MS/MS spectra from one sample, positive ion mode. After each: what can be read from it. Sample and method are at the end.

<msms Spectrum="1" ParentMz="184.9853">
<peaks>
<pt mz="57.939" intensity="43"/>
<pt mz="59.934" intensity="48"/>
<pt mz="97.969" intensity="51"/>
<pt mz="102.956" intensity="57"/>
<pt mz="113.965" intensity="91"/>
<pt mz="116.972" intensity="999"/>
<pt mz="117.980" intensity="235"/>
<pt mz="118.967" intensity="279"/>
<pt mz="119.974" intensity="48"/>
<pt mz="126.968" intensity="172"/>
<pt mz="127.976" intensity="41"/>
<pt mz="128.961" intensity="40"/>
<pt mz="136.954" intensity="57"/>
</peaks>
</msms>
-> Likely inorganic or metal-containing ion. Estimated probability 0.80. It comes off at 735 s.

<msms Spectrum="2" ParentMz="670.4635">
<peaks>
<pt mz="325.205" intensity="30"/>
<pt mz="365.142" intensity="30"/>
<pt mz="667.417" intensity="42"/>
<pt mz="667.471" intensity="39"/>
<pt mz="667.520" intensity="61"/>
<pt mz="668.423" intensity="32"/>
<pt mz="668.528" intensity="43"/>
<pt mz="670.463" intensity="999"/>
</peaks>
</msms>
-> Best ion formula, uncertain: C38H65NNaO7+. This ion alone may not settle the call. It comes off at 524 s.

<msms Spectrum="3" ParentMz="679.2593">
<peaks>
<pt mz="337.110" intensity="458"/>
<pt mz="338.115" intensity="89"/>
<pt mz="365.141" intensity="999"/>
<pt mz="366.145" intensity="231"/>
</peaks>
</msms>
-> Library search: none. Candidate ion formulas, none certain: C33H43O15+ 0.35. It comes off at 522 s.

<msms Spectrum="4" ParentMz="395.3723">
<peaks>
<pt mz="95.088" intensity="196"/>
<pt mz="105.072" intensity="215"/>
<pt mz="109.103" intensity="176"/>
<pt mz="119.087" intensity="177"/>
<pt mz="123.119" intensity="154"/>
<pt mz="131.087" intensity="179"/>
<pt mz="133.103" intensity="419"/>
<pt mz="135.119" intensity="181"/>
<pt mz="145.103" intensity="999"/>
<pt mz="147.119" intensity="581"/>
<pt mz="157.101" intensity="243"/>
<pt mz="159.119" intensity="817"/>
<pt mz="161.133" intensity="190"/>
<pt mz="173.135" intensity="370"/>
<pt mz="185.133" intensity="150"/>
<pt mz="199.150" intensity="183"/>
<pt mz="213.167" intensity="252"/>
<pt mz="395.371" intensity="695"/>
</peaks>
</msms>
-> Best ion formula, uncertain: C29H47+. A better scan would help confirm this. Estimated probability 0.83. It comes off at 553 s.
Candidates, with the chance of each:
Ikshusterol, CCC(CCC(C)C1CCC2C3C(O)C=C4CC(O)CCC4(C)C3CCC12C)C(C)C as [M+H-2H2O]+ (0.13)
Stigmast-4-ene-3,6-diol, CCC(CCC(C)C1CCC2C3CC(O)C4=CC(O)CCC4(C)C3CCC12C)C(C)C as [M+H-2H2O]+ (0.03)
CCC(CCC(C)C1CCC2C3C=CC4=CC=CCC4(C)C3CCC12C)C(C)C as [M+H]+ (0.03)
other (0.81)
Annotated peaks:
105.072 C8H9+
119.087 C9H11+
131.087 C10H11+
133.103 C10H13+
135.119 C10H15+
145.103 C11H13+
147.119 C11H15+
157.101 C12H13+
159.119 C12H15+
161.133 C12H17+
173.135 C13H17+
185.133 C14H17+
199.150 C15H19+
213.167 C16H21+
395.371 C29H47+ precursor

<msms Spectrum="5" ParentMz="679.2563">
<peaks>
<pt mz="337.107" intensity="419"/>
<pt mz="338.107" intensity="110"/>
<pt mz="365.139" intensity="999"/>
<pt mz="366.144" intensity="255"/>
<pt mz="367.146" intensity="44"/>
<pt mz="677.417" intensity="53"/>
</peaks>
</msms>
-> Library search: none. Candidate ion formulas, none certain: C33H43O15+ 0.24; C40H39O10+ 0.09. It comes off at 591 s.

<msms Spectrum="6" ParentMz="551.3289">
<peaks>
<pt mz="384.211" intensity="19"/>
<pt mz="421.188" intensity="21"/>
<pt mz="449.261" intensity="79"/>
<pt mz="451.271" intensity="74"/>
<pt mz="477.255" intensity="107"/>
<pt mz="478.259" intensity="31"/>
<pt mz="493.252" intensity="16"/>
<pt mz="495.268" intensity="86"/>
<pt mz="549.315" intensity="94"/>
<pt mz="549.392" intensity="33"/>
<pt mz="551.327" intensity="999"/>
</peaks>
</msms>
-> C33H44FN2O4+; most likely C33H43FN2O4 as [M+H]+. No structure assigned. A better scan would help confirm this. Estimated probability 0.71. It comes off at 505 s.
Candidates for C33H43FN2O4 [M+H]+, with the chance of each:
Cc1nc2c(cc(C3CCC(C)(C)CC3)n2C)c(-c2cc(F)c3c(c2C)CCCO3)c1C(OC(C)(C)C)C(=O)O (0.27)
other (0.73)
Annotated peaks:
477.255 C29H34FN2O3+ loss of C4H10O
493.252 C29H34FN2O4+ loss of C4H10
495.268 C29H36FN2O4+ loss of C4H8
551.327 C33H44FN2O4+ precursor

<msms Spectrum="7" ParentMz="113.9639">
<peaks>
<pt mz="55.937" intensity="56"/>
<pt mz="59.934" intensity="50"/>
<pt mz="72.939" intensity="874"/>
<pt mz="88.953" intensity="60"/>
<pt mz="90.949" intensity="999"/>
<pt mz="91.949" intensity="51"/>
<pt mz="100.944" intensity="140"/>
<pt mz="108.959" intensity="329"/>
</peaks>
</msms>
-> Likely inorganic or metal-containing ion. Estimated probability 0.80. It comes off at 745 s.

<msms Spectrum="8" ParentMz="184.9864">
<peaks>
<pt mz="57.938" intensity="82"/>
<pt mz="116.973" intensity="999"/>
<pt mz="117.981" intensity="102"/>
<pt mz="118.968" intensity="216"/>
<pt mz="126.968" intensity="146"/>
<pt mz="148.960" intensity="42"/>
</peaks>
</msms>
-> Likely inorganic or metal-containing ion. Estimated probability 0.80. It comes off at 693 s.

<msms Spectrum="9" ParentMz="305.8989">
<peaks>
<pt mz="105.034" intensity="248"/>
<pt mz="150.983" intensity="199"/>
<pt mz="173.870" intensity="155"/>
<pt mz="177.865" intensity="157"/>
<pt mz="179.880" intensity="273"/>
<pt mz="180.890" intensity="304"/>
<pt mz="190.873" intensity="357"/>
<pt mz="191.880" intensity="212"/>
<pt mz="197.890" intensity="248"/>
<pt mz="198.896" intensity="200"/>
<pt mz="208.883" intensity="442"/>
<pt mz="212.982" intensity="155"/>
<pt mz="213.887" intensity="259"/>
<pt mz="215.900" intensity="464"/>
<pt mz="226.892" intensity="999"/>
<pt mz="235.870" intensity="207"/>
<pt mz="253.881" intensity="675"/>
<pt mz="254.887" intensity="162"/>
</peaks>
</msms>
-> Likely inorganic or metal-containing ion. Estimated probability 0.80. It comes off at 742 s.

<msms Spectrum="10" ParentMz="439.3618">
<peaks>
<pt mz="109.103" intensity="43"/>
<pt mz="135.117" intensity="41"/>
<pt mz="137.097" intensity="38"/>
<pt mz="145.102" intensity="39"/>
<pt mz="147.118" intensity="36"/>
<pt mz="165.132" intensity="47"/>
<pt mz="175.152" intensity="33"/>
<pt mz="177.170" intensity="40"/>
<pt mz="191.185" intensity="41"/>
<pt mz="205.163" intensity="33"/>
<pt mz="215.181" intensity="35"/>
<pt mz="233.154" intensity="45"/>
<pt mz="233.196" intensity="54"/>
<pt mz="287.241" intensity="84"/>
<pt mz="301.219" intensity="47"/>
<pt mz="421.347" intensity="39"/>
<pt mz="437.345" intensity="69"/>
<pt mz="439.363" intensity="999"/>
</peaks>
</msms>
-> C30H47O2+; most likely C30H46O2 as [M+H]+. No structure assigned. Likely class: Prenol lipids. A better scan would help confirm this. Estimated probability 0.88. It comes off at 546 s.
Candidates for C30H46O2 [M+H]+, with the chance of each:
Olean-12-ene-3,11-dione, CC1(C)CCC2(C)CCC3(C)C(=CC(=O)C4C5(C)CCC(=O)C(C)(C)C5CCC43C)C2C1 (0.24)
CC1CCC2(C)CCC3(C)C(=CC(=O)C4C5(C)CCC(=O)C(C)(C)C5CCC43C)C2C1C (0.13)
CC1(CO)CCC2(C)CCC3(C)C(=CC(=O)C4C5(C)CC=CC(C)(C)C5CCC43C)C2C1 (0.10)
other (0.53)
Annotated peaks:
109.103 C8H13+
135.117 C10H15+
137.097 C9H13O+
145.102 C11H13+
147.118 C11H15+
215.181 C16H23+
233.154 C15H21O2+
287.241 C20H31O+
301.219 C20H29O2+
421.347 C30H45O+ loss of H2O
439.363 C30H47O2+ precursor

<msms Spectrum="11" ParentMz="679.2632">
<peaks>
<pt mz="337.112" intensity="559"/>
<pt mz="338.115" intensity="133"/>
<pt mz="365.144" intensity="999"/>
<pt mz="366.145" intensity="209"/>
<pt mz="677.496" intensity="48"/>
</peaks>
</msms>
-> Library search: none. Candidate ion formulas, none certain: C33H43O15+ 0.26. It comes off at 492 s.

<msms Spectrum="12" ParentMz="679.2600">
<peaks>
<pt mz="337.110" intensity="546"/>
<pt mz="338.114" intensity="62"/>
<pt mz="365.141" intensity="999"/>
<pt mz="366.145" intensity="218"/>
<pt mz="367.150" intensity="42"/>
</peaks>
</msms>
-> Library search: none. Candidate ion formulas, none certain: C33H43O15+ 0.41. It comes off at 524 s.

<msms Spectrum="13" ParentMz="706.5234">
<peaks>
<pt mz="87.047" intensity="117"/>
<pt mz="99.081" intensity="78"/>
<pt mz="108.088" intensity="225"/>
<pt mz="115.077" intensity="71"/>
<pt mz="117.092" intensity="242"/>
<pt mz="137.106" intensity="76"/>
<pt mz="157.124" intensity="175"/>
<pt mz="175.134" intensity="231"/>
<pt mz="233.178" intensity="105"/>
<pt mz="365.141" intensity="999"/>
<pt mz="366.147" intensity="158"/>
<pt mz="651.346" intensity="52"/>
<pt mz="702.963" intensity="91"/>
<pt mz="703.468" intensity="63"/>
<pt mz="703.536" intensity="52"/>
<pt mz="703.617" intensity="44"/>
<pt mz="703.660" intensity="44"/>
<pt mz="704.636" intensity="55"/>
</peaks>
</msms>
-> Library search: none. Formula: undetermined. By mass alone: 157.124 C9H17O2+, 115.077 C6H11O2+. It comes off at 551 s.

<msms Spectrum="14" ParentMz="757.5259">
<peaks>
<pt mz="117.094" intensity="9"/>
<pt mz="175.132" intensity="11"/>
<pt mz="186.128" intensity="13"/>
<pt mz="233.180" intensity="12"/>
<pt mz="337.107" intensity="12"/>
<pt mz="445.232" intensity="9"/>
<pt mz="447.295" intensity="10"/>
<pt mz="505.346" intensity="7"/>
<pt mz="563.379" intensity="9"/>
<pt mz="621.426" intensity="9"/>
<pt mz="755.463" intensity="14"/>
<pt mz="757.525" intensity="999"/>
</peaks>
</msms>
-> Best ion formula, uncertain: C42H75N2NaO6P+. This ion alone may not settle the call. Estimated probability 0.86. It comes off at 561 s.
Annotated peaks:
175.132 C9H19O3+
186.128 C13H16N+
757.525 C42H75N2NaO6P+ precursor

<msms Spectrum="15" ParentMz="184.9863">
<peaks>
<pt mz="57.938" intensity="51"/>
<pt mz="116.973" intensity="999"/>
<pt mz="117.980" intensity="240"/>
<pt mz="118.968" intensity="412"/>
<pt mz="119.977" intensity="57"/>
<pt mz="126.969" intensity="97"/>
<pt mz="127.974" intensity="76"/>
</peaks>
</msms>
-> Likely inorganic or metal-containing ion. Estimated probability 0.80. It comes off at 701 s.

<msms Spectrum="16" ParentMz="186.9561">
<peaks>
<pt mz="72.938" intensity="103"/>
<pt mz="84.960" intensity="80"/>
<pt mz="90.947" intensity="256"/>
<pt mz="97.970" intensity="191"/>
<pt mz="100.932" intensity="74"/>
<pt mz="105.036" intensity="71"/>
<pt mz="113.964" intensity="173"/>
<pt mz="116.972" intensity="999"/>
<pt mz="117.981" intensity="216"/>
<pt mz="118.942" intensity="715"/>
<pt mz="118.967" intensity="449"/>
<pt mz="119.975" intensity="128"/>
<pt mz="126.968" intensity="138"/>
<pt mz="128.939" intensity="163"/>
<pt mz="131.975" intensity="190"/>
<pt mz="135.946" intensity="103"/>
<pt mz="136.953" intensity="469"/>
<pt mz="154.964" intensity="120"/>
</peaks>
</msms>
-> Likely inorganic or metal-containing ion. Estimated probability 0.80. It comes off at 747 s.

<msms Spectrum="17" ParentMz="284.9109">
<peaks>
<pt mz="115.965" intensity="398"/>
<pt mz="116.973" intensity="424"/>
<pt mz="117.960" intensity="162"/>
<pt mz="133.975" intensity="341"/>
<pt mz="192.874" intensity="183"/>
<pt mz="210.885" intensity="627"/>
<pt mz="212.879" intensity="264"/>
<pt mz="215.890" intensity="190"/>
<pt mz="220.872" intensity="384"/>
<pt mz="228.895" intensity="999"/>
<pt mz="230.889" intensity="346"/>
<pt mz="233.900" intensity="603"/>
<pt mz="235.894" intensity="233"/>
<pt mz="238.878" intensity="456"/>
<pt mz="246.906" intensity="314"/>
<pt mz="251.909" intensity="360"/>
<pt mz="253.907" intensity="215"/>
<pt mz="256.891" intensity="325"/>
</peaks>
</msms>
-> Likely inorganic or metal-containing ion. Estimated probability 0.80. It comes off at 704 s.

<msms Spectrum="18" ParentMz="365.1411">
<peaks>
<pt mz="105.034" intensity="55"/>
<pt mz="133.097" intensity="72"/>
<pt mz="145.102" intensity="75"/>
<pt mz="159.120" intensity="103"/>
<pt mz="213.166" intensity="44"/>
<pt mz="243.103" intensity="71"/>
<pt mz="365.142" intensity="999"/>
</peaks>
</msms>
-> Best ion formula, uncertain: C22H21O5+. It comes off at 522 s.

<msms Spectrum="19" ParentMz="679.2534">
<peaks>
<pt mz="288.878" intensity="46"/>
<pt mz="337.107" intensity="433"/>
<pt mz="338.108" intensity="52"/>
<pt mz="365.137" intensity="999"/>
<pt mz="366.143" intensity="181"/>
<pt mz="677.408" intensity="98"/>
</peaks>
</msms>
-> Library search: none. Candidate ion formulas, none certain: C40H39O10+ 0.12. It comes off at 716 s.

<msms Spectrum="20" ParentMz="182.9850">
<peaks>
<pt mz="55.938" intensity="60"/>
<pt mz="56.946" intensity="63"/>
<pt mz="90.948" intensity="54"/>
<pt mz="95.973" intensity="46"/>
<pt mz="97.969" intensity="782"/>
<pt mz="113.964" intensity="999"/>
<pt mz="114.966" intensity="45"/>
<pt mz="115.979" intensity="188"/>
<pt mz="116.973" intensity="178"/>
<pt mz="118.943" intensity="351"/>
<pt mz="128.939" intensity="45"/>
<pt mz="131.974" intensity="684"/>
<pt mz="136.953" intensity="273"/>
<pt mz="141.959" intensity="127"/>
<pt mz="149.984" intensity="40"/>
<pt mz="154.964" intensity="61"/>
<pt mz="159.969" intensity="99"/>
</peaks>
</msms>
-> Likely inorganic or metal-containing ion. Estimated probability 0.80. It comes off at 748 s.

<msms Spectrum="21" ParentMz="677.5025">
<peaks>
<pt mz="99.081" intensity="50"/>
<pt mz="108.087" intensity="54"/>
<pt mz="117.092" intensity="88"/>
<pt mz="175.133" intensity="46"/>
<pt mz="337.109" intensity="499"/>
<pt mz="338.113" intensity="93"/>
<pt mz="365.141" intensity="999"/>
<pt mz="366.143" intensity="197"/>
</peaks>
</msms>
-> Best ion formula, uncertain: C37H70N2NaO7+. A better scan would help confirm this. It comes off at 540 s.

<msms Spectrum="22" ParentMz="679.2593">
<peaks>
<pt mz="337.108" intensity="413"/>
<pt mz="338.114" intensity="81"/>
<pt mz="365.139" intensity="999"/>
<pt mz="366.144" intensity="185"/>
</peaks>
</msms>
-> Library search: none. Candidate ion formulas, none certain: C33H43O15+ 0.45. It comes off at 558 s.

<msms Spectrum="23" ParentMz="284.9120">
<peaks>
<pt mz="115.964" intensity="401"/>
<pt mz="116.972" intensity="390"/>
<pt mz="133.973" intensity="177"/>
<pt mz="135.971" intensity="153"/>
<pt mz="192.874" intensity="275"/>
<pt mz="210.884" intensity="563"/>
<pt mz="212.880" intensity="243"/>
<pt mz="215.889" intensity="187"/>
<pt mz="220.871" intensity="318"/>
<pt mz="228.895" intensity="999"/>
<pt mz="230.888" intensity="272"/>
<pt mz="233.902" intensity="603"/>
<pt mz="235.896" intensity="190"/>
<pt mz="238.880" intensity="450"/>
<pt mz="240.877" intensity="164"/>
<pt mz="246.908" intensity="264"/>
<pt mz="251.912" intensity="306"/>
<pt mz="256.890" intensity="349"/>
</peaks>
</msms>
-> Likely inorganic or metal-containing ion. Estimated probability 0.80. It comes off at 671 s.

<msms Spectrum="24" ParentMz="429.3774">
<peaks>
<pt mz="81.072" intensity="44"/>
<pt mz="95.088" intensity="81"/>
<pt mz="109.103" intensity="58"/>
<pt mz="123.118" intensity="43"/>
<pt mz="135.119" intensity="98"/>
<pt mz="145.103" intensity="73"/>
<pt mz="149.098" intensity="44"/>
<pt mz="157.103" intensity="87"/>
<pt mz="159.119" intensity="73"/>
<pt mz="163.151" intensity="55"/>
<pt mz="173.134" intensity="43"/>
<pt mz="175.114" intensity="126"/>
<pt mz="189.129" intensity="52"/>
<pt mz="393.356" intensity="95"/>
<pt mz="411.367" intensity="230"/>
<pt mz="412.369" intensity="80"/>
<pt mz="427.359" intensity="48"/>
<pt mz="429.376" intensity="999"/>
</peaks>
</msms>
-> Tentatively CCC(CCC(C)C1CCC2C3C(=O)C=C4CC(O)CCC4(C)C3CCC12C)C(C)C or a related isomer (C29H48O2, [M+H]+). Estimated probability 0.51. It comes off at 563 s.
Candidates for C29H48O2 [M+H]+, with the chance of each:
CCC(CCC(C)C1CCC2C3C(=O)C=C4CC(O)CCC4(C)C3CCC12C)C(C)C (0.35)
CCC(CCC(C)C1CCC2C3C(C=O)=C4CC(O)CCC4(C)C3CCC12C)C(C)C (0.07)
Stigmastane-3,6-dione, CCC(CCC(C)C1CCC2C3CC(=O)C4CC(=O)CCC4(C)C3CCC12C)C(C)C (0.05)
other (0.53)
Annotated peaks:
81.072 C6H9+
109.103 C8H13+
123.118 C9H15+
135.119 C10H15+
145.103 C11H13+
149.098 C10H13O+
157.103 C12H13+
159.119 C12H15+
173.134 C13H17+
175.114 C12H15O+
189.129 C13H17O+
393.356 C29H45+ loss of 2 H2O
411.367 C29H47O+ loss of H2O
429.376 C29H49O2+ precursor

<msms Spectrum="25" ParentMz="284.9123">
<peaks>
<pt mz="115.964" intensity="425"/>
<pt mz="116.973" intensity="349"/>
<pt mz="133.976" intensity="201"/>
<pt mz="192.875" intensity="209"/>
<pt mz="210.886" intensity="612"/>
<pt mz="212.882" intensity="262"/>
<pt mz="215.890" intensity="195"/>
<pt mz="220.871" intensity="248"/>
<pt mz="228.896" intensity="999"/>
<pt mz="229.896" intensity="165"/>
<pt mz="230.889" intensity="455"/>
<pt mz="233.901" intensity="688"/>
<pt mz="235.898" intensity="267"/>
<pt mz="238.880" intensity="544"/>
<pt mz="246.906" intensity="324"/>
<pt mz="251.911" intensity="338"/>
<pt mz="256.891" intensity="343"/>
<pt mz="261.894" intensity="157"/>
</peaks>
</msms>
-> Likely inorganic or metal-containing ion. Estimated probability 0.80. It comes off at 641 s.

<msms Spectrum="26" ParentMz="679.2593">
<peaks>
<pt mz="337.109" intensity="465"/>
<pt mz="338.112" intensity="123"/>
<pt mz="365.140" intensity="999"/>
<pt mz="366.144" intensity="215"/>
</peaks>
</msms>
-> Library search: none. Candidate ion formulas, none certain: C33H43O15+ 0.42; C31H44NaO15+ 0.08. It comes off at 557 s.

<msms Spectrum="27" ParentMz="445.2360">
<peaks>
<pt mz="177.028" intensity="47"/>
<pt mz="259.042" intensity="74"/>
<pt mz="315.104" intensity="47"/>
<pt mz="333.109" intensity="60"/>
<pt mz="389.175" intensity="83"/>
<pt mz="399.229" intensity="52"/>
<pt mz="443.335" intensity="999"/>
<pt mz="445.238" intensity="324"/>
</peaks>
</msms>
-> Best ion formula, uncertain: C20H39NaO7P+. Some main peaks are unassigned, so the spectrum may be mixed. It comes off at 704 s.

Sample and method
Sample origin: Homo sapiens
Acquired on: maXis
Preparation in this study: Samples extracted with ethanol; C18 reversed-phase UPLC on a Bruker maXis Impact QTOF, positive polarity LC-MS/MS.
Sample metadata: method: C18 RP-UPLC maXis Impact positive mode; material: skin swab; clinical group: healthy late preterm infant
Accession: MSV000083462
